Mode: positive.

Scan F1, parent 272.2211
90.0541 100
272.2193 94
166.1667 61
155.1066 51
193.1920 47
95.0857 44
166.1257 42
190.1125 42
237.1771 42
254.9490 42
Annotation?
Ion formula probably C15H30NO3+. Some main peaks are unassigned, so the spectrum may be mixed. Elutes at 360 s.

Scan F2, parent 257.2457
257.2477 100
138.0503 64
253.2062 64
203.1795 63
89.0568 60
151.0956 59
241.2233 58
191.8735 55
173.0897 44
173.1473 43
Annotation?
Ion formula probably C16H33O2+. This scan alone may not settle the call. Some main peaks are unassigned, so the spectrum may be mixed. Elutes at 362 s.

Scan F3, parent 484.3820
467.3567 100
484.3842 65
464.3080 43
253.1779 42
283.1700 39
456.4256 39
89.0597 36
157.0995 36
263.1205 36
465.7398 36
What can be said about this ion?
Losses from the precursor: NH3 to 467.3567. Small ions: 89.0597 C4H9O2+. Possible markers: 89.0597 (polyethylene glycol unit). No confident formula. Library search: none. Elutes at 368 s.

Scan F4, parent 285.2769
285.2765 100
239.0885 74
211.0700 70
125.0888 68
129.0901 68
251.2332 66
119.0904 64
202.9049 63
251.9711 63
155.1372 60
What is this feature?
Ion formula probably C18H37O2+. This scan alone may not settle the call. Some main peaks are unassigned, so the spectrum may be mixed. Elutes at 375 s.

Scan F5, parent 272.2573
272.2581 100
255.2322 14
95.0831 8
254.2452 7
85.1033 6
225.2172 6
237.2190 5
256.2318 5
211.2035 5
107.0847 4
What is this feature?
Ion formula probably C16H34NO2+. Elutes at 376 s.

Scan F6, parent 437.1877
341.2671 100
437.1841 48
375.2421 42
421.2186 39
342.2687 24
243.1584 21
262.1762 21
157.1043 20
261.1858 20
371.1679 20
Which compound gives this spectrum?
No confident formula. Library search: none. Elutes at 387 s.

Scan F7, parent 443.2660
363.3105 100 C20H43O5+
364.3119 25
365.3166 15
195.1234 14 C8H19O5+
133.0856 11 C6H13O3+
419.1760 8
128.1668 8
401.1691 8
159.1091 7
236.1435 7
What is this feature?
Ion C20H43O8S+, likely [M+H]+ of C20H42O8S; structure open. This scan alone may not settle the call. Elutes at 388 s.
Structure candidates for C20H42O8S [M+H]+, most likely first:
  36% CCCCCCCCCCCCOCCOCCOCCOCCOS(=O)(=O)O
  64% none of these

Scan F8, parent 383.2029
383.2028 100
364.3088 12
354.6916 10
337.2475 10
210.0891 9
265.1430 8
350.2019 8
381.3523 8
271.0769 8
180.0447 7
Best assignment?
Ion formula probably C18H32NaO7+. Another ion of the same compound would help confirm this. Elutes at 392 s.

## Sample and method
Species: Homo sapiens
Instrument: maXis
Study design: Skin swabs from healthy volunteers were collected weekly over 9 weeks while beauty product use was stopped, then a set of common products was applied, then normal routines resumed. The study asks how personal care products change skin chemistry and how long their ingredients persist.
Clinical group: healthy
Time: week 0
Treatment: personal products before study
Material: skin swab, Arm
Method: C18 positive ESI, maXis Q-TOF
Title: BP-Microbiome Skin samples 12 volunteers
